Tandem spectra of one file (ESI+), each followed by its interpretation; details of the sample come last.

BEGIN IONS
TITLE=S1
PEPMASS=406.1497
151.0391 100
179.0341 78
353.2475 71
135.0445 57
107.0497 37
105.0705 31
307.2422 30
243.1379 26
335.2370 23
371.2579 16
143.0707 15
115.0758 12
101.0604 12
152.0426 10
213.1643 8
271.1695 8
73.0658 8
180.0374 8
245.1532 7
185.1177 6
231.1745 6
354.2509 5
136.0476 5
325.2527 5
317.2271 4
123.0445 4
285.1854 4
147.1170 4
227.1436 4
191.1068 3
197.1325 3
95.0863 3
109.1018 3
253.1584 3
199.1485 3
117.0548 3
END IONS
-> Likely formula C20H20O8 ([M+NH4]+, ion C20H24NO8+). It comes off at 8.0 min.
Fragment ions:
- 73.0658 C4H9O+
- 101.0604 C5H9O2+
- 105.0705 C8H9+
- 107.0497 C7H7O+
- 115.0758 C6H11O2+
- 135.0445 C8H7O2+
- 151.0391 C8H7O3+
- 179.0341 C9H7O4+
- 185.1177 C10H17O3+
- 213.1643 C16H21+
- 243.1379 C16H19O2+
- 271.1695 C18H23O2+

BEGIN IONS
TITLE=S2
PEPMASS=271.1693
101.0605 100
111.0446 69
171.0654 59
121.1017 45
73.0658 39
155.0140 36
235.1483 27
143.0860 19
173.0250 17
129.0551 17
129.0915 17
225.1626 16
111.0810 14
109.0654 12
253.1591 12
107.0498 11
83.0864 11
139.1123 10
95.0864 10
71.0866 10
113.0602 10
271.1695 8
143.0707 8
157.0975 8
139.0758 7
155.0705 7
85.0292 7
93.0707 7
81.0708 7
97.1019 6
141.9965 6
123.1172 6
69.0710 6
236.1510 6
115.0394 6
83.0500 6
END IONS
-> Likely formula C18H22O2 ([M+H]+, ion C18H23O2+). It comes off at 7.9 min.
Fragment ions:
- 69.0710 C5H9+
- 71.0866 C5H11+
- 73.0658 C4H9O+
- 81.0708 C6H9+
- 83.0500 C5H7O+
- 83.0864 C6H11+
- 85.0292 C4H5O2+
- 93.0707 C7H9+
- 95.0864 C7H11+
- 97.1019 C7H13+
- 101.0605 C5H9O2+
- 107.0498 C7H7O+
- 109.0654 C7H9O+
- 111.0446 C6H7O2+
- 111.0810 C7H11O+
- 113.0602 C6H9O2+
- 121.1017 C9H13+
- 123.1172 C9H15+
- 129.0915 C7H13O2+
- 139.0758 C8H11O2+
- 139.1123 C9H15O+
- 143.0860 C11H11+
- 235.1483 C18H19+ (2 H2O lost)
- 253.1591 C18H21O+ (H2O lost)
- 271.1695 C18H23O2+ (precursor)

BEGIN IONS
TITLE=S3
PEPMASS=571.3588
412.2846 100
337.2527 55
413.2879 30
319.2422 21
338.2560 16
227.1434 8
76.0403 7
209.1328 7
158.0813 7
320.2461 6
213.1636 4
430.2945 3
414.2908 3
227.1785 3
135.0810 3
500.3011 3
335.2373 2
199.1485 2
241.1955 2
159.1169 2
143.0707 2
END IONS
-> Ion formula probably C29H51N2O9+. It comes off at 7.9 min.

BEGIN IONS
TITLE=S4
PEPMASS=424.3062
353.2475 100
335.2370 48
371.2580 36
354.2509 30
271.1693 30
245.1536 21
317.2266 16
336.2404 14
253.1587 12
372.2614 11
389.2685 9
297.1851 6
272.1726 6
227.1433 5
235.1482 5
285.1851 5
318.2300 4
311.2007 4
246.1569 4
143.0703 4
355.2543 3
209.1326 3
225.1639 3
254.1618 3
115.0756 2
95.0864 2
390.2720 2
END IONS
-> Tentatively 7-Ketodeoxycholic acid, CC(CCC(=O)O)C1CCC2C3C(=O)CC4CC(O)CCC4(C)C3CC(O)C12C (C24H38O5, [M+NH4]+). Likely class: Steroids and steroid derivatives. It comes off at 7.9 min.
Fragment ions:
- 227.1433 C16H19O+
- 335.2370 C24H31O+ (H11NO4 lost)
- 353.2475 C24H33O2+ (H9NO3 lost)
- 371.2580 C24H35O3+ (2 H2O + NH3 lost)
- 389.2685 C24H37O4+ (H2O + NH3 lost)
Chance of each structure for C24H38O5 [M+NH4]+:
- 7-Ketodeoxycholic acid, CC(CCC(=O)O)C1CCC2C3C(=O)CC4CC(O)CCC4(C)C3CC(O)C12C 66%
- something else 34%

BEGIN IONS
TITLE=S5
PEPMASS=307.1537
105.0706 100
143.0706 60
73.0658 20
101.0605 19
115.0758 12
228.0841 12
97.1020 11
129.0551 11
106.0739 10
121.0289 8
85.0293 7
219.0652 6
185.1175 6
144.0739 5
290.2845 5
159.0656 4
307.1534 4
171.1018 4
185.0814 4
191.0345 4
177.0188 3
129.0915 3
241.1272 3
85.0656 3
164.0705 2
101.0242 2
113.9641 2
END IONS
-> Ion formula probably C17H23O5+. It comes off at 7.9 min.
Fragment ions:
- 73.0658 C4H9O+
- 85.0293 C4H5O2+
- 97.1020 C7H13+
- 101.0605 C5H9O2+
- 105.0706 C8H9+
- 115.0758 C6H11O2+
- 121.0289 C7H5O2+
- 129.0551 C6H9O3+
- 159.0656 C7H11O4+
- 185.1175 C10H17O3+
- 219.0652 C12H11O4+ (C5H12O lost)
- 307.1534 C17H23O5+ (precursor)

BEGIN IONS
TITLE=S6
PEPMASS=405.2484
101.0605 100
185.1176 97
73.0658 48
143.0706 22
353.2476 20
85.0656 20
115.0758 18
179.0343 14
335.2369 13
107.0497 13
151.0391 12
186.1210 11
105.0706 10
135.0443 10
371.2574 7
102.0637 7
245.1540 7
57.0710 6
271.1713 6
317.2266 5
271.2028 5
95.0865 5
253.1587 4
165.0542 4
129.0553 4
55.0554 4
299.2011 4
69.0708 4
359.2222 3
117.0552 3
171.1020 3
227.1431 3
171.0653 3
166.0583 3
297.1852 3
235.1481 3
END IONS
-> Ion formula probably C20H37O8+. It comes off at 7.9 min.
Fragment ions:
- 57.0710 C4H9+
- 73.0658 C4H9O+
- 85.0656 C5H9O+
- 95.0865 C7H11+
- 101.0605 C5H9O2+
- 105.0706 C8H9+
- 107.0497 C7H7O+
- 115.0758 C6H11O2+
- 135.0443 C8H7O2+
- 151.0391 C8H7O3+
- 179.0343 C9H7O4+
- 185.1176 C10H17O3+
- 271.1713 C18H23O2+

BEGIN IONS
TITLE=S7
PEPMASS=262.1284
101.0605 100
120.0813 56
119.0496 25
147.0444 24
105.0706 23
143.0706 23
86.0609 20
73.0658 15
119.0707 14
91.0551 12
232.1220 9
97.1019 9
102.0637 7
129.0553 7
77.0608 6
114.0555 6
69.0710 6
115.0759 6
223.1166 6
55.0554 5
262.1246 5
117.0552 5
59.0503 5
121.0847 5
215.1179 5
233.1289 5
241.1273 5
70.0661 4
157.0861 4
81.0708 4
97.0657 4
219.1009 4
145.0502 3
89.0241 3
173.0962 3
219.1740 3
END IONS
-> Ion formula probably C11H20NO6+. It comes off at 7.9 min.
Fragment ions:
- 55.0554 C4H7+
- 59.0503 C3H7O+
- 69.0710 C5H9+
- 70.0661 C4H8N+
- 73.0658 C4H9O+
- 77.0608 C3H9O2+
- 81.0708 C6H9+
- 86.0609 C4H8NO+
- 91.0551 C7H7+
- 97.1019 C7H13+
- 101.0605 C5H9O2+
- 105.0706 C8H9+
- 114.0555 C5H8NO2+
- 115.0759 C6H11O2+
- 117.0552 C5H9O3+
- 119.0496 C8H7O+
- 119.0707 C5H11O3+
- 120.0813 C8H10N+
- 129.0553 C6H9O3+
- 147.0444 C9H7O2+
- 157.0861 C8H13O3+

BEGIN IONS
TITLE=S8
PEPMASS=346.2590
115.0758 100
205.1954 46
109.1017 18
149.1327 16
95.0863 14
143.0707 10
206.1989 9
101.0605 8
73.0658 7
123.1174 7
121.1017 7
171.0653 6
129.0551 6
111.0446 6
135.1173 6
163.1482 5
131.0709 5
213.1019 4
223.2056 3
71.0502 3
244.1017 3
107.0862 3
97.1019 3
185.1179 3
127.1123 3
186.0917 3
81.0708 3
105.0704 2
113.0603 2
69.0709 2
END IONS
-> Candidate ion formulas, none certain: C18H36NO5+ (score 0.79, explains 86%). If C18H36NO5+: fragment formulas: 205.1954 C15H25+, 171.0653 C8H11O4+, 163.1482 C12H19+, 149.1327 C11H17+, 135.1173 C10H15+, 131.0709 C6H11O3+, 129.0551 C6H9O3+, 123.1174 C9H15+, 121.1017 C9H13+, 115.0758 C6H11O2+, 111.0446 C6H7O2+, 109.1017 C8H13+, 101.0605 C5H9O2+, 95.0863 C7H11+, 73.0658 C4H9O+. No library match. It comes off at 8.0 min.

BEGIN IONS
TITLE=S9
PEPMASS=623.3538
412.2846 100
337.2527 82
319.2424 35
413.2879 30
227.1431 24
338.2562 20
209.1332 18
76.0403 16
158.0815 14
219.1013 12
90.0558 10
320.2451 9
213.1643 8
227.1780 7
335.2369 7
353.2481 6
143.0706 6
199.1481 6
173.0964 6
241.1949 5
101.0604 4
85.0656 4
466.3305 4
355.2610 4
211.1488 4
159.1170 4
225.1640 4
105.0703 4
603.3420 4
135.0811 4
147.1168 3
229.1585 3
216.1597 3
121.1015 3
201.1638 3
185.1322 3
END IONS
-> By mass alone: 158.0815 C7H12NO3+, 90.0558 C3H8NO2+. Candidate ion formulas, none certain: C32H51N2O10+ (score 0.15, explains 88%). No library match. It comes off at 8.0 min.

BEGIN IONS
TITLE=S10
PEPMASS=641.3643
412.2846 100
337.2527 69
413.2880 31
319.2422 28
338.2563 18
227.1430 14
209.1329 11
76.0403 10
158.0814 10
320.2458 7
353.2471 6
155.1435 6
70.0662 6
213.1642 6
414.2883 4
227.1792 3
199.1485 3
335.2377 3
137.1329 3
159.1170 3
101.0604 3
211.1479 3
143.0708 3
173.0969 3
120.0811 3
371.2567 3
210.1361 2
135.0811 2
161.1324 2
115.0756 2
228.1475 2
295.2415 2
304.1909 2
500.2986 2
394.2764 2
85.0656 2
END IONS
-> By mass alone: 155.1435 C10H19O+. Candidate ion formulas, none certain: C32H53N2O11+ (score 0.14, explains 88%). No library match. It comes off at 7.9 min.

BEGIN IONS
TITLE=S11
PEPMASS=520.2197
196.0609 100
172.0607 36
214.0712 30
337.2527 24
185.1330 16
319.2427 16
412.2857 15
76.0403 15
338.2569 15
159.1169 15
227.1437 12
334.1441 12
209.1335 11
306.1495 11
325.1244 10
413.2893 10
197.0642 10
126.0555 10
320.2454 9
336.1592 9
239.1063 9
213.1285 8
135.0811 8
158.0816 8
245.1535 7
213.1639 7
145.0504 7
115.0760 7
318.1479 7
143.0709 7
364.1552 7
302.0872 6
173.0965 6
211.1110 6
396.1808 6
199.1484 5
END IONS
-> Ion formula probably C26H34NO10+. This scan alone may not settle the call. It comes off at 7.9 min.
Fragment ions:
- 76.0403 C2H6NO2+
- 115.0760 C6H11O2+
- 126.0555 C6H8NO2+
- 135.0811 C9H11O+
- 145.0504 C6H9O4+
- 158.0816 C7H12NO3+
- 159.1169 C12H15+
- 172.0607 C7H10NO4+
- 173.0965 C12H13O+
- 185.1330 C14H17+
- 196.0609 C9H10NO4+
- 199.1484 C15H19+
- 209.1335 C16H17+
- 213.1285 C15H17O+
- 213.1639 C16H21+
- 214.0712 C9H12NO5+
- 227.1437 C16H19O+
- 245.1535 C16H21O2+
- 302.0872 C12H16NO8+
- 306.1495 C20H20NO2+
- 325.1244 C23H17O2+
- 336.1592 C21H22NO3+
- 396.1808 C23H26NO5+

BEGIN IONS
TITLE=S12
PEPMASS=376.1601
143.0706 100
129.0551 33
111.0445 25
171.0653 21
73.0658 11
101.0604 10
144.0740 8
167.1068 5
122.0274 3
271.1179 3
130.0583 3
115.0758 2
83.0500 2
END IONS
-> Candidate ion formulas, none certain: C16H26NO9+ (score 0.82, explains 67%); C17H30NO4S2+ (score 0.13, explains 69%). Top candidate: [M+NH4]+ of C16H22O9. If C16H26NO9+: assigned ions: 171.0653 C8H11O4+, 167.1068 C10H15O2+, 129.0551 C6H9O3+, 111.0445 C6H7O2+, 101.0604 C5H9O2+, 73.0658 C4H9O+. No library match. It comes off at 8.0 min.

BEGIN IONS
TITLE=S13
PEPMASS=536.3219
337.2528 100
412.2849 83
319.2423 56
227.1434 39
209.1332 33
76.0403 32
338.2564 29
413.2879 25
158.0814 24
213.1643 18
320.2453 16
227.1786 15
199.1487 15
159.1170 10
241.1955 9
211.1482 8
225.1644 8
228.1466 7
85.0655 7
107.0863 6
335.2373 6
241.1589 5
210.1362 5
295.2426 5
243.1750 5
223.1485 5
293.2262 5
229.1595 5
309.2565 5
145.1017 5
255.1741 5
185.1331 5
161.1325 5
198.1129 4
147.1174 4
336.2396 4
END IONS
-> By mass alone: 159.1170 C12H15+, 107.0863 C8H11+, 85.0655 C5H9O+. Formula: undetermined. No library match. It comes off at 7.9 min.

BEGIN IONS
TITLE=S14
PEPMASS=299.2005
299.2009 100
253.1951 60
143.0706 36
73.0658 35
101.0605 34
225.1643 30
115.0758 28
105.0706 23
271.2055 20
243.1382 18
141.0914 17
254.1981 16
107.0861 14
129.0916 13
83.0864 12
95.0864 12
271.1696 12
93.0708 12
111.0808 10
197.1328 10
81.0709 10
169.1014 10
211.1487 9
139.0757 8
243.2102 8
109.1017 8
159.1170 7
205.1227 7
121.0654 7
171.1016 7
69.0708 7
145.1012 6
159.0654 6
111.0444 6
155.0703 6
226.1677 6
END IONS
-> Ion formula probably C20H27O2+. It comes off at 7.9 min.
Fragment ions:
- 69.0708 C5H9+
- 73.0658 C4H9O+
- 81.0709 C6H9+
- 83.0864 C6H11+
- 93.0708 C7H9+
- 95.0864 C7H11+
- 101.0605 C5H9O2+
- 105.0706 C8H9+
- 107.0861 C8H11+
- 109.1017 C8H13+
- 111.0444 C6H7O2+
- 111.0808 C7H11O+
- 115.0758 C6H11O2+
- 121.0654 C8H9O+
- 129.0916 C7H13O2+
- 139.0757 C8H11O2+
- 141.0914 C8H13O2+
- 145.1012 C11H13+
- 159.1170 C12H15+
- 169.1014 C13H13+
- 197.1328 C15H17+
- 205.1227 C13H17O2+ (C7H10 lost)
- 211.1487 C16H19+ (C4H8O2 lost)
- 225.1643 C17H21+ (C3H6O2 lost)
- 243.1382 C16H19O2+ (C4H8 lost)
- 253.1951 C19H25+ (CH2O2 lost)
- 271.1696 C18H23O2+ (C2H4 lost)
- 271.2055 C19H27O+ (CO lost)
- 299.2009 C20H27O2+ (precursor)

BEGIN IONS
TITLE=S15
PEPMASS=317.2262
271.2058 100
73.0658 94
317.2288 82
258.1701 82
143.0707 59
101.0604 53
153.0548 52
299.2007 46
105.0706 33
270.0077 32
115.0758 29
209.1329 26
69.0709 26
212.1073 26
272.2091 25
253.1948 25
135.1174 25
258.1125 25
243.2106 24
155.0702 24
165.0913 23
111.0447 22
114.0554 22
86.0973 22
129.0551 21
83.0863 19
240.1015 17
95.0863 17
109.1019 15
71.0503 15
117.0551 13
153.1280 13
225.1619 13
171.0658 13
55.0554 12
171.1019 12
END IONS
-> By mass alone: 153.1280 C10H17O+, 135.1174 C10H15+, 117.0551 C5H9O3+, 115.0758 C6H11O2+, 114.0554 C5H8NO2+, 111.0447 C6H7O2+, 109.1019 C8H13+, 105.0706 C8H9+, 101.0604 C5H9O2+, 95.0863 C7H11+, 86.0973 C5H12N+, 83.0863 C6H11+. Formula: undetermined. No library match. It comes off at 8.0 min.

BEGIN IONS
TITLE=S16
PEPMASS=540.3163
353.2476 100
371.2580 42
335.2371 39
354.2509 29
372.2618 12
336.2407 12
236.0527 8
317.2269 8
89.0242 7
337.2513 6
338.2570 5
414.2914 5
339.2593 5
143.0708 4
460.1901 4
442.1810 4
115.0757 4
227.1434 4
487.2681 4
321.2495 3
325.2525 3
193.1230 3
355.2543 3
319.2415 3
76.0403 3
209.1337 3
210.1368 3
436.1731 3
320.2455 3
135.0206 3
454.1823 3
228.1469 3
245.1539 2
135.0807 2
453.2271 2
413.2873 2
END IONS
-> Likely formula C28H42O9 ([M+NH4]+, ion C28H46NO9+). Much of the strong signal is not assigned to this ion. It comes off at 7.9 min.

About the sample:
Organism or sample type: Fusarium fujikuroi
Acquired on: Q Exactive
Run details: treatment: conditioned medium of R. solanacearum GMI1000 (ralsolamycin producer); medium: high-nitrogen ICI medium (60 mM NH4NO3); material: culture extract
Title: Fusarium
